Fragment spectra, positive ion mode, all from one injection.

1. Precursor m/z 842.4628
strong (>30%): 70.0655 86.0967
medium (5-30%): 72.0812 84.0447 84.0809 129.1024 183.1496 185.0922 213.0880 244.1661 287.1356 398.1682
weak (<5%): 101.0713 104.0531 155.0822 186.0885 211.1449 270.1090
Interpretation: C37H64N9O13+; most likely C37H63N9O13 as [M+H]+. No structure assigned. Estimated probability 0.76. Eluted at 163 s.
Possible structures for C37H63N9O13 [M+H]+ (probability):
CC(C)CC(N)C(=O)NC(CCC(=O)O)C(=O)NC(CC(=O)O)C(=O)NCC(=O)N1CCCC1C(=O)NC(CCCCN)C(=O)NC(C)C(=O)NC(CC(C)C)C(=O)O 44%
other 56%
Peak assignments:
70.0655: C4H8N+
72.0812: C4H10N+
84.0447: C4H6NO+
84.0809: C5H10N+
86.0967: C5H12N+
101.0713: C4H9N2O+
155.0822: C7H11N2O2+
183.1496: C10H19N2O+
185.0922: C8H13N2O3+
244.1661: C11H22N3O3+

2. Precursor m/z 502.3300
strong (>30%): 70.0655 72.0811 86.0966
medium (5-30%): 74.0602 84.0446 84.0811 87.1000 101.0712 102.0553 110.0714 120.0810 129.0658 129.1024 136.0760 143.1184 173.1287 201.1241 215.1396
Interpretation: By mass alone: 173.1287 C8H17N2O2+, 143.1184 C7H15N2O+, 136.0760 C8H10NO+, 129.0658 C5H9N2O2+, 120.0810 C8H10N+, 110.0714 C5H8N3+, 102.0553 C4H8NO2+, 101.0712 C4H9N2O+, 86.0966 C5H12N+, 84.0811 C5H10N+, 84.0446 C4H6NO+, 74.0602 C3H8NO+, 72.0811 C4H10N+, 70.0655 C4H8N+. Often a marker: 86.0966 (leucine or isoleucine immonium), 84.0811 (lysine or pipecolate immonium), 70.0655 (proline immonium); isomers are possible. Eluted at 164 s.

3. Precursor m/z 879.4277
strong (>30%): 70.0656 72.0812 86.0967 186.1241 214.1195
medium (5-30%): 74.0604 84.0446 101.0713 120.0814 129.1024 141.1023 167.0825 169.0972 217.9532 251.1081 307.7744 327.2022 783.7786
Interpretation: Best ion formula, uncertain: C39H60N9O14+. What was isolated is the M+1 isotope of that ion. Estimated probability 0.64. Eluted at 165 s.

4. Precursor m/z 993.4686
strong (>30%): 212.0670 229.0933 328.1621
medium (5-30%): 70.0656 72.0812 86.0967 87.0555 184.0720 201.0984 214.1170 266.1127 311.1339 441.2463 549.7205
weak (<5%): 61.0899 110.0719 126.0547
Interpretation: By mass alone: 87.0555 C3H7N2O+, 86.0967 C5H12N+, 72.0812 C4H10N+, 70.0656 C4H8N+. Eluted at 165 s.

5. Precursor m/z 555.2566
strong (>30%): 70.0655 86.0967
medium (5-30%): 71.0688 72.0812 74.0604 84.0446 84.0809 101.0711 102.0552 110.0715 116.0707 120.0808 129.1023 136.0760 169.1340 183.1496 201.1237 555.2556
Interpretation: By mass alone: 169.1340 C9H17N2O+, 136.0760 C8H10NO+, 120.0808 C8H10N+, 116.0707 C5H10NO2+, 110.0715 C5H8N3+, 102.0552 C4H8NO2+, 101.0711 C4H9N2O+, 86.0967 C5H12N+, 84.0809 C5H10N+, 84.0446 C4H6NO+, 74.0604 C3H8NO+, 72.0812 C4H10N+, 70.0655 C4H8N+. Often a marker: 110.0715 (histidine immonium), 86.0967 (leucine or isoleucine immonium), 84.0809 (lysine or pipecolate immonium); isomers are possible. Ranked ion formulas (unconfirmed): C26H39N2O11+ (score 0.09, explains 91%). Eluted at 166 s.

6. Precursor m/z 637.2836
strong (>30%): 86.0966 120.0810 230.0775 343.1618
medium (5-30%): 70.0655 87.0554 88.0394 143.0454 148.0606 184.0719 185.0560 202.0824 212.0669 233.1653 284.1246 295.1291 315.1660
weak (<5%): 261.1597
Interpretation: C28H41N6O11+; most likely C28H40N6O11 as [M+H]+. No structure assigned. Estimated probability 0.82. Eluted at 166 s.
Possible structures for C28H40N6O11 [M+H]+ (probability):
CCC(C)C(NC(=O)C(CC(=O)O)NC(=O)C(N)CC(N)=O)C(=O)NC(Cc1ccccc1)C(=O)NC(CCC(=O)O)C(=O)O (in silico) 15%
other 85%
Peak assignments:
70.0655: C4H8N+
86.0966: C5H12N+
87.0554: C3H7N2O+
88.0394: C3H6NO2+
120.0810: C8H10N+
143.0454: C5H7N2O3+
148.0606: C5H10NO4+
184.0719: C7H10N3O3+
185.0560: C7H9N2O4+
202.0824: C7H12N3O4+
212.0669: C8H10N3O4+
230.0775: C8H12N3O5+
233.1653: C14H21N2O+
261.1597: C15H21N2O2+
284.1246: C12H18N3O5+
295.1291: C14H19N2O5+

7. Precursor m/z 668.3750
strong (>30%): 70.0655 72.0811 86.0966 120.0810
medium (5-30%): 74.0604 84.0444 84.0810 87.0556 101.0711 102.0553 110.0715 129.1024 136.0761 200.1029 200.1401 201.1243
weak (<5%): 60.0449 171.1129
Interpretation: By mass alone: 136.0761 C8H10NO+, 120.0810 C8H10N+, 110.0715 C5H8N3+, 102.0553 C4H8NO2+, 101.0711 C4H9N2O+, 87.0556 C3H7N2O+, 86.0966 C5H12N+, 84.0810 C5H10N+, 84.0444 C4H6NO+, 74.0604 C3H8NO+, 72.0811 C4H10N+, 70.0655 C4H8N+. Often a marker: 120.0810 (phenylalanine immonium), 110.0715 (histidine immonium), 86.0966 (leucine or isoleucine immonium); isomers are possible. Eluted at 170 s.

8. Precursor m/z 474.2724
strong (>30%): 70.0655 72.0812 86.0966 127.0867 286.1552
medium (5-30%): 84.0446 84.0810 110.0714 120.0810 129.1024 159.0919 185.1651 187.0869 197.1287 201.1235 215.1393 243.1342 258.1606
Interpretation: By mass alone: 159.0919 C10H11N2+, 127.0867 C6H11N2O+, 120.0810 C8H10N+, 110.0714 C5H8N3+, 86.0966 C5H12N+, 84.0810 C5H10N+, 84.0446 C4H6NO+, 72.0812 C4H10N+, 70.0655 C4H8N+. Often a marker: 86.0966 (leucine or isoleucine immonium), 70.0655 (proline immonium); isomers are possible. Eluted at 175 s.

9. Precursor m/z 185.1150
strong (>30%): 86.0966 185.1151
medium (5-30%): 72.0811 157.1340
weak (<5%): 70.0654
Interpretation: Unknown. Eluted at 175 s.

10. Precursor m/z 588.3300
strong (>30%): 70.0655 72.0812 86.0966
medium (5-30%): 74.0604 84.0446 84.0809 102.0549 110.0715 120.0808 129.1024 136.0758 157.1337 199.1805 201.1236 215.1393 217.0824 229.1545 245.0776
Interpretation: By mass alone: 157.1337 C8H17N2O+, 136.0758 C8H10NO+, 120.0808 C8H10N+, 110.0715 C5H8N3+, 102.0549 C4H8NO2+, 86.0966 C5H12N+, 84.0809 C5H10N+, 84.0446 C4H6NO+, 74.0604 C3H8NO+, 72.0812 C4H10N+, 70.0655 C4H8N+. Often a marker: 120.0808 (phenylalanine immonium), 86.0966 (leucine or isoleucine immonium), 70.0655 (proline immonium); isomers are possible. Eluted at 176 s.

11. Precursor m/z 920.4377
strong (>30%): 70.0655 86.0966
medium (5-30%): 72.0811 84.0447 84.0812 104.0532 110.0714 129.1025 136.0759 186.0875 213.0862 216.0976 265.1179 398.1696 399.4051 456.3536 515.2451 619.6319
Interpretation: C41H62N9O15+; most likely C41H61N9O15 as [M+H]+. No structure assigned. Likely class: Polypeptides. Estimated probability 0.86. Eluted at 176 s.
Peak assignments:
70.0655: C4H8N+
72.0811: C4H10N+
84.0447: C4H6NO+
84.0812: C5H10N+
86.0966: C5H12N+
110.0714: C5H8N3+
136.0759: C8H10NO+
186.0875: C7H12N3O3+
213.0862: C7H11N5O3+•
216.0976: C8H14N3O4+
265.1179: C13H17N2O4+
398.1696: C17H20N9O3+

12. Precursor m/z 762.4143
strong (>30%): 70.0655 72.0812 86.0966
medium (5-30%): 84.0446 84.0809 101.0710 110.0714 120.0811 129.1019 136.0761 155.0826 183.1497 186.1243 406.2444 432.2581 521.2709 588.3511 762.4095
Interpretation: By mass alone: 136.0761 C8H10NO+, 120.0811 C8H10N+, 110.0714 C5H8N3+, 101.0710 C4H9N2O+, 86.0966 C5H12N+, 84.0809 C5H10N+, 84.0446 C4H6NO+, 72.0812 C4H10N+, 70.0655 C4H8N+. Often a marker: 120.0811 (phenylalanine immonium), 110.0714 (histidine immonium), 86.0966 (leucine or isoleucine immonium); isomers are possible. Eluted at 184 s.

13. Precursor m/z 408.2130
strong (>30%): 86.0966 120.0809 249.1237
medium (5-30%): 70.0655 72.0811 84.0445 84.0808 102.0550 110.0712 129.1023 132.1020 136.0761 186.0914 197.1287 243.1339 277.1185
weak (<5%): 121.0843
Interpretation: Tentatively Glu-Ile-Phe, CCC(C)C(NC(=O)C(N)CCC(=O)O)C(=O)NC(Cc1ccccc1)C(=O)O or a related isomer (C20H29N3O6, [M+H]+). Likely class: Polypeptides. Estimated probability 0.52. Eluted at 186 s.
Possible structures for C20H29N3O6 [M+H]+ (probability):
Glu-Phe-Ile, CCC(C)C(NC(=O)C(Cc1ccccc1)NC(=O)C(N)CCC(=O)O)C(=O)O 10%
Glu-Ile-Phe, CCC(C)C(NC(=O)C(N)CCC(=O)O)C(=O)NC(Cc1ccccc1)C(=O)O 7%
other 83%
Peak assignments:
70.0655: C4H8N+
72.0811: C4H10N+
84.0445: C4H6NO+
84.0808: C5H10N+
86.0966: C5H12N+
102.0550: C4H8NO2+
110.0712: C5H8N3+
120.0809: C8H10N+
132.1020: C6H14NO2+
136.0761: C8H10NO+
186.0914: C12H12NO+
197.1287: C10H17N2O2+
243.1339: C11H19N2O4+
249.1237: C13H17N2O3+
277.1185: C14H17N2O4+

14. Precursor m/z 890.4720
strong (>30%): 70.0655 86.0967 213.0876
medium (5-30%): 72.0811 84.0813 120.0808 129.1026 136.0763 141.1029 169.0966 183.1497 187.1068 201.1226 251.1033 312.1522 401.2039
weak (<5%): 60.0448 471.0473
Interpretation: By mass alone: 141.1029 C7H13N2O+, 136.0763 C8H10NO+, 120.0808 C8H10N+, 86.0967 C5H12N+, 84.0813 C5H10N+, 72.0811 C4H10N+, 70.0655 C4H8N+. Often a marker: 86.0967 (leucine or isoleucine immonium), 84.0813 (lysine or pipecolate immonium), 70.0655 (proline immonium); isomers are possible. Eluted at 189 s.

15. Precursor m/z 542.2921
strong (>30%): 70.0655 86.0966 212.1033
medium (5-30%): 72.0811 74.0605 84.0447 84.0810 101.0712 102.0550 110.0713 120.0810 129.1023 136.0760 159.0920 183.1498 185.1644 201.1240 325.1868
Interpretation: By mass alone: 159.0920 C10H11N2+, 136.0760 C8H10NO+, 120.0810 C8H10N+, 110.0713 C5H8N3+, 102.0550 C4H8NO2+, 101.0712 C4H9N2O+, 86.0966 C5H12N+, 84.0810 C5H10N+, 84.0447 C4H6NO+, 74.0605 C3H8NO+, 72.0811 C4H10N+, 70.0655 C4H8N+. Often a marker: 120.0810 (phenylalanine immonium), 110.0713 (histidine immonium), 86.0966 (leucine or isoleucine immonium); isomers are possible. Eluted at 189 s.

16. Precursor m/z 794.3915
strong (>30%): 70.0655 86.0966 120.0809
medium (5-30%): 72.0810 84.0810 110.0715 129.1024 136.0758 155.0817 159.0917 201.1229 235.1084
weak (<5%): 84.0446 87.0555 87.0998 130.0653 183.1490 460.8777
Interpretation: By mass alone: 159.0917 C10H11N2+, 155.0817 C7H11N2O2+, 136.0758 C8H10NO+, 120.0809 C8H10N+, 110.0715 C5H8N3+, 86.0966 C5H12N+, 84.0810 C5H10N+, 72.0810 C4H10N+, 70.0655 C4H8N+. Often a marker: 136.0758 (tyrosine immonium), 120.0809 (phenylalanine immonium), 86.0966 (leucine or isoleucine immonium); isomers are possible. Eluted at 201 s.

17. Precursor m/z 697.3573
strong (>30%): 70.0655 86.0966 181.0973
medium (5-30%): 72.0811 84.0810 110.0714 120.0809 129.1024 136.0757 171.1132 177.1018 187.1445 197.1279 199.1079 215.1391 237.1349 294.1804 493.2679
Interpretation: C35H49N6O9+; most likely C35H48N6O9 as [M+H]+. No structure assigned. A better scan would help confirm this. Estimated probability 0.81. Eluted at 202 s.
Possible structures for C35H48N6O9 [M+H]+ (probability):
CCC(C)C(NC(=O)C(NC(=O)C1CCCN1C(=O)C(Cc1ccccc1)NC(=O)CN)C(C)O)C(=O)NC(Cc1ccc(O)cc1)C(=O)O (in silico) 15%
other 85%
Peak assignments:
70.0655: C4H8N+
72.0811: C4H10N+
84.0810: C5H10N+
86.0966: C5H12N+
110.0714: C5H8N3+
120.0809: C8H10N+
136.0757: C8H10NO+
171.1132: C8H15N2O2+
177.1018: C10H13N2O+
181.0973: C9H13N2O2+
187.1445: C9H19N2O2+
197.1279: C10H17N2O2+
199.1079: C9H15N2O3+
215.1391: C10H19N2O3+
237.1349: C11H17N4O2+

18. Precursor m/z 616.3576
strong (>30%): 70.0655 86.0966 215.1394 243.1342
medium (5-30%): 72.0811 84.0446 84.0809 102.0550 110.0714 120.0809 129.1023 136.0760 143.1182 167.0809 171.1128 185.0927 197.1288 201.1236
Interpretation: By mass alone: 143.1182 C7H15N2O+, 136.0760 C8H10NO+, 120.0809 C8H10N+, 110.0714 C5H8N3+, 102.0550 C4H8NO2+, 86.0966 C5H12N+, 84.0809 C5H10N+, 84.0446 C4H6NO+, 72.0811 C4H10N+, 70.0655 C4H8N+. Often a marker: 120.0809 (phenylalanine immonium), 86.0966 (leucine or isoleucine immonium), 70.0655 (proline immonium); isomers are possible. Eluted at 208 s.

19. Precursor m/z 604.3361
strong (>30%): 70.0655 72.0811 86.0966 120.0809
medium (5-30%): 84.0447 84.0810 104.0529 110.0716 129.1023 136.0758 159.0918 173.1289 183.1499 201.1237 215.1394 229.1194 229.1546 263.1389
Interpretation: By mass alone: 173.1289 C8H17N2O2+, 159.0918 C10H11N2+, 136.0758 C8H10NO+, 120.0809 C8H10N+, 110.0716 C5H8N3+, 86.0966 C5H12N+, 84.0810 C5H10N+, 84.0447 C4H6NO+, 72.0811 C4H10N+, 70.0655 C4H8N+. Often a marker: 120.0809 (phenylalanine immonium), 86.0966 (leucine or isoleucine immonium), 84.0810 (lysine or pipecolate immonium); isomers are possible. Eluted at 209 s.

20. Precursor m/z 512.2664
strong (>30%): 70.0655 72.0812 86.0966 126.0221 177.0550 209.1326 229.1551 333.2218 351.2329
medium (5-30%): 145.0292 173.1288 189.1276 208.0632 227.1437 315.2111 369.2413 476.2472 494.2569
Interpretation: C26H42NO7S+; most likely C26H41NO7S as [M+H]+. No structure assigned. Estimated probability 0.75. Eluted at 222 s.
Possible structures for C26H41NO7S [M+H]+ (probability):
CC(CCC(=O)NCCS(=O)(=O)O)C1CCC2C3C(O)CC4=CC(=O)CCC4(C)C3CC(O)C12C (in silico) 11%
other 89%
Peak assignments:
70.0655: C4H8N+
72.0812: C4H10N+
86.0966: C5H12N+
126.0221: C2H8NO3S+
145.0292: C9H5O2+
177.0550: C10H9O3+
189.1276: C13H17O+
208.0632: C7H14NO4S+
209.1326: C16H17+
227.1437: C16H19O+
315.2111: C24H27+
333.2218: C24H29O+
351.2329: C24H31O2+
369.2413: C24H33O3+
476.2472: C26H38NO5S+ (loss of 2 H2O)
494.2569: C26H40NO6S+ (loss of H2O)

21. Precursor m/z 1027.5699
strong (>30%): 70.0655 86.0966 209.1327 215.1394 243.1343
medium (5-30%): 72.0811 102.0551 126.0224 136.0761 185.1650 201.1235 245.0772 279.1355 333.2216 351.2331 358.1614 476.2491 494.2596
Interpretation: By mass alone: 136.0761 C8H10NO+, 102.0551 C4H8NO2+, 86.0966 C5H12N+, 72.0811 C4H10N+, 70.0655 C4H8N+. Often a marker: 136.0761 (tyrosine immonium), 86.0966 (leucine or isoleucine immonium), 70.0655 (proline immonium); isomers are possible. Eluted at 223 s.

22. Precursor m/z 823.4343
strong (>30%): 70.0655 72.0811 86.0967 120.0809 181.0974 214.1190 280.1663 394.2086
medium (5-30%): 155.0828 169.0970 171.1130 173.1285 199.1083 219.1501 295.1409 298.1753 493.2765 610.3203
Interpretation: C41H59N8O10+; most likely C41H58N8O10 as [M+H]+. No structure assigned. Estimated probability 0.82. Eluted at 224 s.
Peak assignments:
70.0655: C4H8N+
72.0811: C4H10N+
86.0967: C5H12N+
120.0809: C8H10N+
169.0970: C8H13N2O2+
171.1130: C8H15N2O2+
173.1285: C8H17N2O2+
181.0974: C9H13N2O2+
199.1083: C9H15N2O3+
214.1190: C9H16N3O3+
219.1501: C13H19N2O+
280.1663: C14H22N3O3+
610.3203: C27H44N7O9+

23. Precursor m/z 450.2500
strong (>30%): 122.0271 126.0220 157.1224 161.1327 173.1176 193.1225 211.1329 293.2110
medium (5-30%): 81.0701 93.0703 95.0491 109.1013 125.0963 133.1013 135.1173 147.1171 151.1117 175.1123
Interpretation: C21H40NO7S+; most likely C21H39NO7S as [M+H]+. No structure assigned. A better scan would help confirm this. Estimated probability 0.77. Eluted at 234 s.
Peak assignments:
81.0701: C6H9+
93.0703: C7H9+
95.0491: C6H7O+
109.1013: C8H13+
122.0271: C3H8NO2S+
125.0963: C8H13O+
126.0220: C2H8NO3S+
133.1013: C10H13+
135.1173: C10H15+
147.1171: C11H15+
151.1117: C10H15O+
157.1224: C9H17O2+
161.1327: C12H17+
173.1176: C9H17O3+
175.1123: C12H15O+
193.1225: C12H17O2+
211.1329: C12H19O3+
293.2110: C18H29O3+

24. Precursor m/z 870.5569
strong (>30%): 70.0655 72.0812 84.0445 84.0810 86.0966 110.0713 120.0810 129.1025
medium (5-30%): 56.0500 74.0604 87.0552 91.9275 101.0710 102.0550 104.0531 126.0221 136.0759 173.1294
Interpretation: By mass alone: 136.0759 C8H10NO+, 120.0810 C8H10N+, 110.0713 C5H8N3+, 102.0550 C4H8NO2+, 101.0710 C4H9N2O+, 87.0552 C3H7N2O+, 86.0966 C5H12N+, 84.0810 C5H10N+, 84.0445 C4H6NO+, 74.0604 C3H8NO+, 72.0812 C4H10N+, 70.0655 C4H8N+, 56.0500 C3H6N+. Often a marker: 136.0759 (tyrosine immonium), 120.0810 (phenylalanine immonium), 110.0713 (histidine immonium); isomers are possible. Eluted at 238 s.

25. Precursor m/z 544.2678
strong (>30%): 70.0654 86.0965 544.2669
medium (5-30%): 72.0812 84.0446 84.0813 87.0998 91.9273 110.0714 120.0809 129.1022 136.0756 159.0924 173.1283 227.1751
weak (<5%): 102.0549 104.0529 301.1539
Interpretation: Best ion formula, uncertain: C28H43KNO7+. Another ion of the same compound would help confirm this. Estimated probability 0.54. Eluted at 239 s.
Peak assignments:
70.0654: C4H8N+
72.0812: C4H10N+
84.0446: C4H6NO+
84.0813: C5H10N+
86.0965: C5H12N+
102.0549: C4H8NO2+
120.0809: C8H10N+
136.0756: C8H10NO+
544.2669: C28H43KNO7+ precursor

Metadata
Organism: Mus musculus
Instrument: Q Exactive
Study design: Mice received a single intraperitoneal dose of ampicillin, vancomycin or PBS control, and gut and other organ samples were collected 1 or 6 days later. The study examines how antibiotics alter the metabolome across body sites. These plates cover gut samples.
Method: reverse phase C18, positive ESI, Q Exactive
Extract: methanol-water (1:1)
Material: jejunum
Dataset: ABX 3D Mouse Plates 1-16
Accession: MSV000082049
